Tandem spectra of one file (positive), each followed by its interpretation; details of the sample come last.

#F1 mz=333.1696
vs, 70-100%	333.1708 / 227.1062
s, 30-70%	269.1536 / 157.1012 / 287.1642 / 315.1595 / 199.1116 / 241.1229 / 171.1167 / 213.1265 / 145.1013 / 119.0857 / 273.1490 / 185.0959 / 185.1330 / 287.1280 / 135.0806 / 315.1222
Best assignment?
Ion formula C19H25O5+; adduct and structure open. Estimated probability 0.99. RT 325 s.
Peak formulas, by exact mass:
  119.0857: C9H11+
  135.0806: C9H11O+ (loss of C10H14O4)
  145.1013: C11H13+ (loss of C8H12O5)
  157.1012: C12H13+ (loss of C7H12O5)
  171.1167: C13H15+ (loss of C6H10O5)
  185.0959: C13H13O+ (loss of C6H12O4)
  185.1330: C14H17+ (loss of C5H8O5)
  199.1116: C14H15O+ (loss of C5H10O4)
  241.1229: C16H17O2+ (loss of C3H8O3)
  269.1536: C18H21O2+ (loss of CH2O2 + H2O)
  273.1490: C17H21O3+ (loss of C2H4O2)
  287.1280: C17H19O4+ (loss of C2H6O)
  287.1642: C18H23O3+ (loss of CH2O2)
  315.1595: C19H23O4+ (loss of H2O)
  333.1708: C19H25O5+ (precursor)

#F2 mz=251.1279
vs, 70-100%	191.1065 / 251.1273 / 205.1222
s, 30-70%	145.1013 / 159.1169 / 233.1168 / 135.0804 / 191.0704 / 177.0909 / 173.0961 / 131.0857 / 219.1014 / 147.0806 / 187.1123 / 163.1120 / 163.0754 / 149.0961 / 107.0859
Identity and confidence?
Likely formula C14H18O4 ([M+H]+, ion C14H19O4+). Estimated probability 0.87. RT 325 s.
Peak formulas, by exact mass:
  107.0859: C8H11+ (loss of C6H8O4)
  131.0857: C10H11+ (loss of C4H8O4)
  135.0804: C9H11O+ (loss of C5H8O3)
  145.1013: C11H13+ (loss of C3H6O4)
  147.0806: C10H11O+ (loss of C4H8O3)
  149.0961: C10H13O+ (loss of C4H6O3)
  159.1169: C12H15+ (loss of C2H4O4)
  163.0754: C10H11O2+ (loss of C4H8O2)
  163.1120: C11H15O+ (loss of C3H4O3)
  173.0961: C12H13O+ (loss of C2H6O3)
  177.0909: C11H13O2+ (loss of C3H6O2)
  187.1123: C13H15O+ (loss of CH2O2 + H2O)
  191.0704: C11H11O3+ (loss of C3H8O)
  191.1065: C12H15O2+ (loss of C2H4O2)
  205.1222: C13H17O2+ (loss of CH2O2)
  219.1014: C13H15O3+ (loss of CH4O)
  233.1168: C14H17O3+ (loss of H2O)
  251.1273: C14H19O4+ (precursor)

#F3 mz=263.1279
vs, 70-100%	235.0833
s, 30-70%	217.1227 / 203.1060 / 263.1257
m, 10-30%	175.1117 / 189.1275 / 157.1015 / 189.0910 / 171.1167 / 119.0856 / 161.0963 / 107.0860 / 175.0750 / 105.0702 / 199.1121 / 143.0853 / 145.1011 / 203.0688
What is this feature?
Likely formula C15H18O4 ([M+H]+, ion C15H19O4+). Estimated probability 0.84. RT 326 s.
Peak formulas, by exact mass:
  105.0702: C8H9+ (loss of C7H10O4)
  107.0860: C8H11+ (loss of C7H8O4)
  119.0856: C9H11+ (loss of C6H8O4)
  143.0853: C11H11+ (loss of C4H8O4)
  145.1011: C11H13+ (loss of C4H6O4)
  157.1015: C12H13+ (loss of C3H6O4)
  161.0963: C11H13O+ (loss of C4H6O3)
  171.1167: C13H15+ (loss of C2H4O4)
  175.0750: C11H11O2+ (loss of C4H8O2)
  175.1117: C12H15O+ (loss of C3H4O3)
  189.0910: C12H13O2+ (loss of C3H6O2)
  189.1275: C13H17O+ (loss of C2H2O3)
  199.1121: C14H15O+ (loss of CH2O2 + H2O)
  217.1227: C14H17O2+ (loss of CH2O2)
  263.1257: C15H19O4+ (precursor)

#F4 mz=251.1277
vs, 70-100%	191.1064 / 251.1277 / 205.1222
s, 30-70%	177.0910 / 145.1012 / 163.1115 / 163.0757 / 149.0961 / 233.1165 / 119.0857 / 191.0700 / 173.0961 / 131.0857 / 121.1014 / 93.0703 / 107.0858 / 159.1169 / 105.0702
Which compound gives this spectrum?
Likely formula C14H18O4 ([M+H]+, ion C14H19O4+). Estimated probability 0.87. RT 332 s.
Peak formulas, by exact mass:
  93.0703: C7H9+ (loss of C7H10O4)
  105.0702: C8H9+ (loss of C6H10O4)
  107.0858: C8H11+ (loss of C6H8O4)
  119.0857: C9H11+ (loss of C5H8O4)
  121.1014: C9H13+ (loss of C5H6O4)
  131.0857: C10H11+ (loss of C4H8O4)
  145.1012: C11H13+ (loss of C3H6O4)
  149.0961: C10H13O+ (loss of C4H6O3)
  159.1169: C12H15+ (loss of C2H4O4)
  163.0757: C10H11O2+ (loss of C4H8O2)
  163.1115: C11H15O+ (loss of C3H4O3)
  173.0961: C12H13O+ (loss of C2H6O3)
  177.0910: C11H13O2+ (loss of C3H6O2)
  191.0700: C11H11O3+ (loss of C3H8O)
  191.1064: C12H15O2+ (loss of C2H4O2)
  205.1222: C13H17O2+ (loss of CH2O2)
  251.1277: C14H19O4+ (precursor)

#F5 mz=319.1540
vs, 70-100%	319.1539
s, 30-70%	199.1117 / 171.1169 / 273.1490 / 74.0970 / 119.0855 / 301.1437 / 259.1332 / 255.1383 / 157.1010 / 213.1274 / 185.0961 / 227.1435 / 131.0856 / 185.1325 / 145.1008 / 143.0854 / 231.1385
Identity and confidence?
Likely formula C18H22O5 ([M+H]+, ion C18H23O5+). Estimated probability 0.82. RT 338 s.
Peak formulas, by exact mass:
  119.0855: C9H11+
  131.0856: C10H11+ (loss of C8H12O5)
  143.0854: C11H11+ (loss of C7H12O5)
  145.1008: C11H13+ (loss of C7H10O5)
  157.1010: C12H13+ (loss of C6H10O5)
  171.1169: C13H15+ (loss of C5H8O5)
  185.0961: C13H13O+ (loss of C5H10O4)
  185.1325: C14H17+ (loss of C4H6O5)
  199.1117: C14H15O+ (loss of C4H8O4)
  213.1274: C15H17O+ (loss of C3H6O4)
  227.1435: C16H19O+ (loss of C2H4O4)
  231.1385: C15H19O2+ (loss of C3H4O3)
  255.1383: C17H19O2+ (loss of CH2O2 + H2O)
  259.1332: C16H19O3+ (loss of C2H4O2)
  273.1490: C17H21O3+ (loss of CH2O2)
  301.1437: C18H21O4+ (loss of H2O)
  319.1539: C18H23O5+ (precursor)

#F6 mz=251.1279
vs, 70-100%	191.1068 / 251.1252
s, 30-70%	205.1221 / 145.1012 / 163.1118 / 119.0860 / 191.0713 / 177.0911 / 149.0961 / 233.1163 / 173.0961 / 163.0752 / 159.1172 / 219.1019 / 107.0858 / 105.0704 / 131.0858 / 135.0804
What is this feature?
Neutral losses: CH4O to 219.1019, CH2O2 to 205.1221, C2H4O2 to 191.1068, C5H8O4 to 119.0860. Fragments with one fitting formula: 173.0961 C12H13O+, 163.1118 C11H15O+, 159.1172 C12H15+, 149.0961 C10H13O+, 145.1012 C11H13+, 135.0804 C9H11O+, 131.0858 C10H11+, 119.0860 C9H11+, 107.0858 C8H11+, 105.0704 C8H9+. RT 340 s.

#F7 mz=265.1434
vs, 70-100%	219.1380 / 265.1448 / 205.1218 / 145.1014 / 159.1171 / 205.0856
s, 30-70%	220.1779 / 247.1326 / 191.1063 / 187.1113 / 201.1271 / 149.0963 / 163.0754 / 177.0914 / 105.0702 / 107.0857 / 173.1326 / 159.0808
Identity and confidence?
[M+H]+ of C15H20O4; a weak lead is CC(C(=O)O)=C1CCC2(C)CCC(=O)C(C)C2C1=O or something close to it. Estimated probability 0.51. RT 342 s.
Peak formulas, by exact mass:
  105.0702: C8H9+ (loss of C7H12O4)
  107.0857: C8H11+ (loss of C7H10O4)
  145.1014: C11H13+ (loss of C4H8O4)
  149.0963: C10H13O+ (loss of C5H8O3)
  159.0808: C11H11O+ (loss of C4H10O3)
  159.1171: C12H15+ (loss of C3H6O4)
  163.0754: C10H11O2+ (loss of C5H10O2)
  173.1326: C13H17+ (loss of C2H4O4)
  177.0914: C11H13O2+ (loss of C4H8O2)
  187.1113: C13H15O+ (loss of C2H6O3)
  191.1063: C12H15O2+ (loss of C3H6O2)
  201.1271: C14H17O+ (loss of CH2O2 + H2O)
  205.0856: C12H13O3+ (loss of C3H8O)
  205.1218: C13H17O2+ (loss of C2H4O2)
  219.1380: C14H19O2+ (loss of CH2O2)
  247.1326: C15H19O3+ (loss of H2O)
  265.1448: C15H21O4+ (precursor)

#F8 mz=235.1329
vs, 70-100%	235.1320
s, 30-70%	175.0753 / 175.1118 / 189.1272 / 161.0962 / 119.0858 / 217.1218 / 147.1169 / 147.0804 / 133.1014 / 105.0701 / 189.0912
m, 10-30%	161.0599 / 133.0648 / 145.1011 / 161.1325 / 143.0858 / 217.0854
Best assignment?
Likely formula C14H18O3 ([M+H]+, ion C14H19O3+). Estimated probability 0.71. RT 345 s.
Peak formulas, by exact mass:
  105.0701: C8H9+ (loss of C6H10O3)
  119.0858: C9H11+ (loss of C5H8O3)
  133.0648: C9H9O+ (loss of C5H10O2)
  133.1014: C10H13+ (loss of C4H6O3)
  143.0858: C11H11+ (loss of C3H8O3)
  145.1011: C11H13+ (loss of C3H6O3)
  147.0804: C10H11O+ (loss of C4H8O2)
  147.1169: C11H15+ (loss of C3H4O3)
  161.0599: C10H9O2+ (loss of C4H10O)
  161.0962: C11H13O+ (loss of C3H6O2)
  161.1325: C12H17+ (loss of C2H2O3)
  175.0753: C11H11O2+ (loss of C3H8O)
  175.1118: C12H15O+ (loss of C2H4O2)
  189.0912: C12H13O2+ (loss of C2H6O)
  189.1272: C13H17O+ (loss of CH2O2)
  217.1218: C14H17O2+ (loss of H2O)
  235.1320: C14H19O3+ (precursor)

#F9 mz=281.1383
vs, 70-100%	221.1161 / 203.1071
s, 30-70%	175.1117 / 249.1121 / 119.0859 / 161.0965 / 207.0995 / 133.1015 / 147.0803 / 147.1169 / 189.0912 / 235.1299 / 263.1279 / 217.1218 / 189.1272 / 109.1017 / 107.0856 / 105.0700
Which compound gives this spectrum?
Ion formula C15H21O5+; adduct and structure open. Estimated probability 1.00. RT 347 s.
Peak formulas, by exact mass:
  105.0700: C8H9+ (loss of C7H12O5)
  107.0856: C8H11+ (loss of C7H10O5)
  109.1017: C8H13+ (loss of C7H8O5)
  119.0859: C9H11+ (loss of C6H10O5)
  133.1015: C10H13+ (loss of C5H8O5)
  147.0803: C10H11O+ (loss of C5H10O4)
  147.1169: C11H15+ (loss of C4H6O5)
  161.0965: C11H13O+ (loss of C4H8O4)
  175.1117: C12H15O+ (loss of C3H6O4)
  189.0912: C12H13O2+ (loss of C3H8O3)
  189.1272: C13H17O+ (loss of C2H4O4)
  203.1071: C13H15O2+ (loss of C2H6O3)
  249.1121: C14H17O4+ (loss of CH4O)
  263.1279: C15H19O4+ (loss of H2O)

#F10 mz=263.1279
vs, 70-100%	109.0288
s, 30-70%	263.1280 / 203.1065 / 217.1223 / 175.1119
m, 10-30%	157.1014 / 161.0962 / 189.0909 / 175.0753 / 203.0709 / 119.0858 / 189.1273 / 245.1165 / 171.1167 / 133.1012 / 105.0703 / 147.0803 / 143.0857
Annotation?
Likely formula C15H18O4 ([M+H]+, ion C15H19O4+). Estimated probability 0.86. RT 353 s.
Peak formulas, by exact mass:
  105.0703: C8H9+ (loss of C7H10O4)
  109.0288: C6H5O2+ (loss of C9H14O2)
  119.0858: C9H11+ (loss of C6H8O4)
  133.1012: C10H13+ (loss of C5H6O4)
  143.0857: C11H11+ (loss of C4H8O4)
  147.0803: C10H11O+ (loss of C5H8O3)
  157.1014: C12H13+ (loss of C3H6O4)
  161.0962: C11H13O+ (loss of C4H6O3)
  171.1167: C13H15+ (loss of C2H4O4)
  175.0753: C11H11O2+ (loss of C4H8O2)
  175.1119: C12H15O+ (loss of C3H4O3)
  189.0909: C12H13O2+ (loss of C3H6O2)
  189.1273: C13H17O+ (loss of C2H2O3)
  203.0709: C12H11O3+ (loss of C3H8O)
  203.1065: C13H15O2+ (loss of C2H4O2)
  217.1223: C14H17O2+ (loss of CH2O2)
  263.1280: C15H19O4+ (precursor)

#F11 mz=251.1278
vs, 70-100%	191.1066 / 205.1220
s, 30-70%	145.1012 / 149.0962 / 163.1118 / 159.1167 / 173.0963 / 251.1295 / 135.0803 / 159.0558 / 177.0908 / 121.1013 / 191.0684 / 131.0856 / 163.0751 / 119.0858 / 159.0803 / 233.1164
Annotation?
Likely formula C14H18O4 ([M+H]+, ion C14H19O4+). Estimated probability 0.85. RT 355 s.
Peak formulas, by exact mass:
  119.0858: C9H11+ (loss of C5H8O4)
  121.1013: C9H13+ (loss of C5H6O4)
  131.0856: C10H11+ (loss of C4H8O4)
  135.0803: C9H11O+ (loss of C5H8O3)
  145.1012: C11H13+ (loss of C3H6O4)
  149.0962: C10H13O+ (loss of C4H6O3)
  159.0803: C11H11O+ (loss of C3H8O3)
  159.1167: C12H15+ (loss of C2H4O4)
  163.0751: C10H11O2+ (loss of C4H8O2)
  163.1118: C11H15O+ (loss of C3H4O3)
  173.0963: C12H13O+ (loss of C2H6O3)
  177.0908: C11H13O2+ (loss of C3H6O2)
  191.1066: C12H15O2+ (loss of C2H4O2)
  205.1220: C13H17O2+ (loss of CH2O2)
  251.1295: C14H19O4+ (precursor)

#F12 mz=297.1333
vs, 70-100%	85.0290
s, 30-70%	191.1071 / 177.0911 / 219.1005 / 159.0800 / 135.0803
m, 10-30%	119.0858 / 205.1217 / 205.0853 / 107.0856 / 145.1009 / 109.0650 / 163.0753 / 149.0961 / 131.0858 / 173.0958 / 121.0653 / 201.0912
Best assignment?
Likely formula C15H20O6 ([M+H]+, ion C15H21O6+). Estimated probability 0.88. RT 355 s.
Peak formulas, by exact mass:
  85.0290: C4H5O2+
  107.0856: C8H11+ (loss of C7H10O6)
  109.0650: C7H9O+ (loss of C8H12O5)
  119.0858: C9H11+ (loss of C6H10O6)
  121.0653: C8H9O+ (loss of C7H12O5)
  131.0858: C10H11+ (loss of C5H10O6)
  135.0803: C9H11O+ (loss of C6H10O5)
  145.1009: C11H13+ (loss of C4H8O6)
  149.0961: C10H13O+ (loss of C5H8O5)
  159.0800: C11H11O+ (loss of C4H10O5)
  163.0753: C10H11O2+ (loss of C5H10O4)
  173.0958: C12H13O+ (loss of C3H8O5)
  177.0911: C11H13O2+ (loss of C4H8O4)
  191.1071: C12H15O2+ (loss of C3H6O4)
  201.0912: C13H13O2+ (loss of C2H8O4)

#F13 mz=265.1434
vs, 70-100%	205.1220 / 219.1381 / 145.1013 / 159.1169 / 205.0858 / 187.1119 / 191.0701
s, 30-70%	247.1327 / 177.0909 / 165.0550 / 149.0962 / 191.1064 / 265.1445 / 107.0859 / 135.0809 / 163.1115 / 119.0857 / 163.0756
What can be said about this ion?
[M+H]+ of C15H20O4; a weak lead is CC(C(=O)O)=C1CCC2(C)CCC(=O)C(C)C2C1=O or something close to it. Estimated probability 0.51. RT 358 s.
Peak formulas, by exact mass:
  107.0859: C8H11+ (loss of C7H10O4)
  119.0857: C9H11+ (loss of C6H10O4)
  135.0809: C9H11O+ (loss of C6H10O3)
  145.1013: C11H13+ (loss of C4H8O4)
  149.0962: C10H13O+ (loss of C5H8O3)
  159.1169: C12H15+ (loss of C3H6O4)
  163.0756: C10H11O2+ (loss of C5H10O2)
  163.1115: C11H15O+ (loss of C4H6O3)
  165.0550: C9H9O3+ (loss of C6H12O)
  177.0909: C11H13O2+ (loss of C4H8O2)
  187.1119: C13H15O+ (loss of C2H6O3)
  191.0701: C11H11O3+ (loss of C4H10O)
  191.1064: C12H15O2+ (loss of C3H6O2)
  205.0858: C12H13O3+ (loss of C3H8O)
  205.1220: C13H17O2+ (loss of C2H4O2)
  219.1381: C14H19O2+ (loss of CH2O2)
  247.1327: C15H19O3+ (loss of H2O)
  265.1445: C15H21O4+ (precursor)

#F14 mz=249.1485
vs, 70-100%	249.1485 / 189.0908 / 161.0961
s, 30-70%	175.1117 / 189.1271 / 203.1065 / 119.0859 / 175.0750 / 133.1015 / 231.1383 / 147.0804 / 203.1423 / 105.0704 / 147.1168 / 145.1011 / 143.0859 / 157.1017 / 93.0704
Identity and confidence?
Likely formula C15H20O3 ([M+H]+, ion C15H21O3+). Estimated probability 0.82. RT 361 s.
Peak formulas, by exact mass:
  93.0704: C7H9+ (loss of C8H12O3)
  105.0704: C8H9+ (loss of C7H12O3)
  119.0859: C9H11+ (loss of C6H10O3)
  133.1015: C10H13+ (loss of C5H8O3)
  143.0859: C11H11+ (loss of C4H10O3)
  145.1011: C11H13+ (loss of C4H8O3)
  147.0804: C10H11O+ (loss of C5H10O2)
  147.1168: C11H15+ (loss of C4H6O3)
  157.1017: C12H13+ (loss of C3H8O3)
  161.0961: C11H13O+ (loss of C4H8O2)
  175.0750: C11H11O2+ (loss of C4H10O)
  175.1117: C12H15O+ (loss of C3H6O2)
  189.0908: C12H13O2+ (loss of C3H8O)
  189.1271: C13H17O+ (loss of C2H4O2)
  203.1065: C13H15O2+ (loss of C2H6O)
  231.1383: C15H19O2+ (loss of H2O)
  249.1485: C15H21O3+ (precursor)

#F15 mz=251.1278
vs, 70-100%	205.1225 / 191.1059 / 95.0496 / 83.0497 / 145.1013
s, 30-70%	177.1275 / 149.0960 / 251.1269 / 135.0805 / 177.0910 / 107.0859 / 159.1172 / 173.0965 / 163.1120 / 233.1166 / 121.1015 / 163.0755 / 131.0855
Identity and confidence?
Likely formula C14H18O4 ([M+H]+, ion C14H19O4+). Estimated probability 0.89. RT 367 s.
Peak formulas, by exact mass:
  83.0497: C5H7O+ (loss of C9H12O3)
  95.0496: C6H7O+ (loss of C8H12O3)
  107.0859: C8H11+ (loss of C6H8O4)
  121.1015: C9H13+ (loss of C5H6O4)
  131.0855: C10H11+ (loss of C4H8O4)
  135.0805: C9H11O+ (loss of C5H8O3)
  145.1013: C11H13+ (loss of C3H6O4)
  149.0960: C10H13O+ (loss of C4H6O3)
  159.1172: C12H15+ (loss of C2H4O4)
  163.0755: C10H11O2+ (loss of C4H8O2)
  163.1120: C11H15O+ (loss of C3H4O3)
  173.0965: C12H13O+ (loss of C2H6O3)
  177.0910: C11H13O2+ (loss of C3H6O2)
  177.1275: C12H17O+ (loss of C2H2O3)
  205.1225: C13H17O2+ (loss of CH2O2)
  251.1269: C14H19O4+ (precursor)

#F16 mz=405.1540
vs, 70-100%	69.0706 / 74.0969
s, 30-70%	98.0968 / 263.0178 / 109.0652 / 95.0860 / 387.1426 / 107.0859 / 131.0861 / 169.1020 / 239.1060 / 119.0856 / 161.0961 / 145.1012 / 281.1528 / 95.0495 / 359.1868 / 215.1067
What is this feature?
Tentative composition C21H25O8+. Another ion of the same compound would help confirm this. Estimated probability 0.81. RT 370 s.
Peak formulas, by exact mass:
  69.0706: C5H9+
  95.0495: C6H7O+
  95.0860: C7H11+
  107.0859: C8H11+
  109.0652: C7H9O+
  119.0856: C9H11+
  131.0861: C10H11+
  145.1012: C11H13+
  161.0961: C11H13O+
  169.1020: C13H13+
  215.1067: C14H15O2+ (loss of C7H10O6)

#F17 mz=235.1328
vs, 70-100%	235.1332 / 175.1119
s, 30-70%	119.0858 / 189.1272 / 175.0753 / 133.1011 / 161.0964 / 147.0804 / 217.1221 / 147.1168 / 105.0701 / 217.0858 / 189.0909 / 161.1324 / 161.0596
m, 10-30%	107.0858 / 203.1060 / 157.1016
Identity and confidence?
Likely formula C14H18O3 ([M+H]+, ion C14H19O3+). Estimated probability 0.71. RT 381 s.
Peak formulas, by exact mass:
  105.0701: C8H9+ (loss of C6H10O3)
  107.0858: C8H11+ (loss of C6H8O3)
  119.0858: C9H11+ (loss of C5H8O3)
  133.1011: C10H13+ (loss of C4H6O3)
  147.0804: C10H11O+ (loss of C4H8O2)
  147.1168: C11H15+ (loss of C3H4O3)
  157.1016: C12H13+ (loss of C2H6O3)
  161.0596: C10H9O2+ (loss of C4H10O)
  161.0964: C11H13O+ (loss of C3H6O2)
  161.1324: C12H17+ (loss of C2H2O3)
  175.0753: C11H11O2+ (loss of C3H8O)
  175.1119: C12H15O+ (loss of C2H4O2)
  189.0909: C12H13O2+ (loss of C2H6O)
  189.1272: C13H17O+ (loss of CH2O2)
  217.1221: C14H17O2+ (loss of H2O)
  235.1332: C14H19O3+ (precursor)

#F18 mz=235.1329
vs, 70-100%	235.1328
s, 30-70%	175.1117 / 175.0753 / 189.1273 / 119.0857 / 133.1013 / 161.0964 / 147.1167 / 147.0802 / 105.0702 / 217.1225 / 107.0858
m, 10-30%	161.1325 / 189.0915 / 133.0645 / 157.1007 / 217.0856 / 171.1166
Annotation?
Likely formula C14H18O3 ([M+H]+, ion C14H19O3+). Estimated probability 0.71. RT 394 s.
Peak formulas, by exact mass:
  105.0702: C8H9+ (loss of C6H10O3)
  107.0858: C8H11+ (loss of C6H8O3)
  119.0857: C9H11+ (loss of C5H8O3)
  133.0645: C9H9O+ (loss of C5H10O2)
  133.1013: C10H13+ (loss of C4H6O3)
  147.0802: C10H11O+ (loss of C4H8O2)
  147.1167: C11H15+ (loss of C3H4O3)
  157.1007: C12H13+ (loss of C2H6O3)
  161.0964: C11H13O+ (loss of C3H6O2)
  161.1325: C12H17+ (loss of C2H2O3)
  171.1166: C13H15+ (loss of CH2O2 + H2O)
  175.0753: C11H11O2+ (loss of C3H8O)
  175.1117: C12H15O+ (loss of C2H4O2)
  189.0915: C12H13O2+ (loss of C2H6O)
  189.1273: C13H17O+ (loss of CH2O2)
  217.1225: C14H17O2+ (loss of H2O)
  235.1328: C14H19O3+ (precursor)

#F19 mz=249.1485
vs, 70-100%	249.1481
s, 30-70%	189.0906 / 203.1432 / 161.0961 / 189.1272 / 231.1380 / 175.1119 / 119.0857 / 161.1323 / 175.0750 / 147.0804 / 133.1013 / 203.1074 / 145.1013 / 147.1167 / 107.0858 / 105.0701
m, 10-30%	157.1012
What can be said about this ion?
Likely formula C15H20O3 ([M+H]+, ion C15H21O3+). Estimated probability 0.84. RT 401 s.
Peak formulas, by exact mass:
  105.0701: C8H9+ (loss of C7H12O3)
  107.0858: C8H11+ (loss of C7H10O3)
  119.0857: C9H11+ (loss of C6H10O3)
  133.1013: C10H13+ (loss of C5H8O3)
  145.1013: C11H13+ (loss of C4H8O3)
  147.0804: C10H11O+ (loss of C5H10O2)
  147.1167: C11H15+ (loss of C4H6O3)
  157.1012: C12H13+ (loss of C3H8O3)
  161.0961: C11H13O+ (loss of C4H8O2)
  161.1323: C12H17+ (loss of C3H4O3)
  175.0750: C11H11O2+ (loss of C4H10O)
  175.1119: C12H15O+ (loss of C3H6O2)
  189.0906: C12H13O2+ (loss of C3H8O)
  189.1272: C13H17O+ (loss of C2H4O2)
  203.1074: C13H15O2+ (loss of C2H6O)
  203.1432: C14H19O+ (loss of CH2O2)
  231.1380: C15H19O2+ (loss of H2O)
  249.1481: C15H21O3+ (precursor)

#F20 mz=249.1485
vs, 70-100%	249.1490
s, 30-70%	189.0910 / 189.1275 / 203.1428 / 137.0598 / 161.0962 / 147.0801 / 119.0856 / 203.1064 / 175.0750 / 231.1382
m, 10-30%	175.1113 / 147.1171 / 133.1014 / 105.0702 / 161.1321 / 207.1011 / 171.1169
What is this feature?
Likely formula C15H20O3 ([M+H]+, ion C15H21O3+). Estimated probability 0.84. RT 407 s.
Peak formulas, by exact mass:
  105.0702: C8H9+ (loss of C7H12O3)
  119.0856: C9H11+ (loss of C6H10O3)
  133.1014: C10H13+ (loss of C5H8O3)
  137.0598: C8H9O2+ (loss of C7H12O)
  147.0801: C10H11O+ (loss of C5H10O2)
  147.1171: C11H15+ (loss of C4H6O3)
  161.0962: C11H13O+ (loss of C4H8O2)
  161.1321: C12H17+ (loss of C3H4O3)
  171.1169: C13H15+ (loss of C2H6O3)
  175.0750: C11H11O2+ (loss of C4H10O)
  175.1113: C12H15O+ (loss of C3H6O2)
  189.0910: C12H13O2+ (loss of C3H8O)
  189.1275: C13H17O+ (loss of C2H4O2)
  203.1064: C13H15O2+ (loss of C2H6O)
  203.1428: C14H19O+ (loss of CH2O2)
  207.1011: C12H15O3+ (loss of C3H6)
  231.1382: C15H19O2+ (loss of H2O)
  249.1490: C15H21O3+ (precursor)

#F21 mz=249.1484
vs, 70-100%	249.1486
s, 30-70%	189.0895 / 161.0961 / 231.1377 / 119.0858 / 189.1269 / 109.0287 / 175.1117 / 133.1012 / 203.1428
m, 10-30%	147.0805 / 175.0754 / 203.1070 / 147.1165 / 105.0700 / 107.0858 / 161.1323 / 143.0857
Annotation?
Likely formula C15H20O3 ([M+H]+, ion C15H21O3+). Estimated probability 0.96. RT 414 s.
Peak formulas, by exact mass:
  105.0700: C8H9+ (loss of C7H12O3)
  107.0858: C8H11+ (loss of C7H10O3)
  109.0287: C6H5O2+ (loss of C9H16O)
  119.0858: C9H11+ (loss of C6H10O3)
  133.1012: C10H13+ (loss of C5H8O3)
  143.0857: C11H11+ (loss of C4H10O3)
  147.0805: C10H11O+ (loss of C5H10O2)
  147.1165: C11H15+ (loss of C4H6O3)
  161.0961: C11H13O+ (loss of C4H8O2)
  161.1323: C12H17+ (loss of C3H4O3)
  175.0754: C11H11O2+ (loss of C4H10O)
  175.1117: C12H15O+ (loss of C3H6O2)
  189.1269: C13H17O+ (loss of C2H4O2)
  203.1070: C13H15O2+ (loss of C2H6O)
  203.1428: C14H19O+ (loss of CH2O2)
  231.1377: C15H19O2+ (loss of H2O)
  249.1486: C15H21O3+ (precursor)

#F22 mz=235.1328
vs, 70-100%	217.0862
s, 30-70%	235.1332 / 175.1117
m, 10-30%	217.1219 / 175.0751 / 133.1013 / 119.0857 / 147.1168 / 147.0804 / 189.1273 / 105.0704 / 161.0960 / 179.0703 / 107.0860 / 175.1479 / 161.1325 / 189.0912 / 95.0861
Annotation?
Likely formula C14H18O3 ([M+H]+, ion C14H19O3+). Estimated probability 0.84. RT 420 s.
Peak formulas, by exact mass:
  95.0861: C7H11+ (loss of C7H8O3)
  105.0704: C8H9+ (loss of C6H10O3)
  107.0860: C8H11+ (loss of C6H8O3)
  119.0857: C9H11+ (loss of C5H8O3)
  133.1013: C10H13+ (loss of C4H6O3)
  147.0804: C10H11O+ (loss of C4H8O2)
  147.1168: C11H15+ (loss of C3H4O3)
  161.0960: C11H13O+ (loss of C3H6O2)
  161.1325: C12H17+ (loss of C2H2O3)
  175.0751: C11H11O2+ (loss of C3H8O)
  175.1117: C12H15O+ (loss of C2H4O2)
  179.0703: C10H11O3+ (loss of C4H8)
  189.0912: C12H13O2+ (loss of C2H6O)
  189.1273: C13H17O+ (loss of CH2O2)
  217.1219: C14H17O2+ (loss of H2O)
  235.1332: C14H19O3+ (precursor)

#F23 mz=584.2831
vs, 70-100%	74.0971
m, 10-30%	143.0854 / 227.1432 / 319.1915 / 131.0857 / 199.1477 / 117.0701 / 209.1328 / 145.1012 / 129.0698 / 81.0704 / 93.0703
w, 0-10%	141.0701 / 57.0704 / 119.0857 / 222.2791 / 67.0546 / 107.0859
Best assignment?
Formula candidates: C25H47NO12P+ (score 0.40, explains 91%); C30H43NNaO9+ (score 0.11, explains 91%). Fragments with one fitting formula: 145.1012 C11H13+, 143.0854 C11H11+, 141.0701 C11H9+, 131.0857 C10H11+, 129.0698 C10H9+, 119.0857 C9H11+, 117.0701 C9H9+, 107.0859 C8H11+, 93.0703 C7H9+, 81.0704 C6H9+, 74.0971 C4H12N+, 67.0546 C5H7+, 57.0704 C4H9+. RT 425 s.

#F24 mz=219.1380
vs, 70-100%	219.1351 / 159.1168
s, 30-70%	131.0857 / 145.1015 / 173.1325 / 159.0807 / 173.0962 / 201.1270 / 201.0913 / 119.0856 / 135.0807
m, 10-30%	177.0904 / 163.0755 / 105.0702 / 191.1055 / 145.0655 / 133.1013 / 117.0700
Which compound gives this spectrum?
Formula candidates: C14H19O2+ (score 0.92, explains 78%). Assuming C14H19O2+: main product ions: 201.1270 C14H17O+, 173.1325 C13H17+, 173.0962 C12H13O+, 163.0755 C10H11O2+, 159.1168 C12H15+, 159.0807 C11H11O+, 145.1015 C11H13+, 145.0655 C10H9O+, 135.0807 C9H11O+, 133.1013 C10H13+, 131.0857 C10H11+, 119.0856 C9H11+, 117.0700 C9H9+, 105.0702 C8H9+. Neutral losses: H2O to 201.1270, CH2O2 to 173.1325, C2H6O to 173.0962, C2H4O2 to 159.1168. RT 434 s.

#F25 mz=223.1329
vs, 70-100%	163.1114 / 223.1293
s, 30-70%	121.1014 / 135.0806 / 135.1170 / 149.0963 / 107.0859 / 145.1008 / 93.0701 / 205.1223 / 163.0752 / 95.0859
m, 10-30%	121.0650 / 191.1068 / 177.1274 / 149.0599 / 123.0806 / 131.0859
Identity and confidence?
Neutral losses: H2O to 205.1223, CH4O to 191.1068, CH2O2 to 177.1274, C2H4O2 to 163.1114. Fragments with one fitting formula: 149.0963 C10H13O+, 135.1170 C10H15+, 135.0806 C9H11O+, 131.0859 C10H11+, 123.0806 C8H11O+, 121.1014 C9H13+, 121.0650 C8H9O+, 107.0859 C8H11+, 95.0859 C7H11+, 93.0701 C7H9+. RT 440 s.

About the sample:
Source given for the study: environmental samples
Acquired on: Q Exactive HF
Study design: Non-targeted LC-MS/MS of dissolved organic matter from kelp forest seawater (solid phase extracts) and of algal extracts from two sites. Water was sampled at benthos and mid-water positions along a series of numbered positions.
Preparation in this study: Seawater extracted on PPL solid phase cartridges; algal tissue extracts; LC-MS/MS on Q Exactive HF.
Sample metadata: setting: kelp forest site 1; water position: Benthos; extract: PPL solid phase extraction; material: seawater dissolved organic matter
Project: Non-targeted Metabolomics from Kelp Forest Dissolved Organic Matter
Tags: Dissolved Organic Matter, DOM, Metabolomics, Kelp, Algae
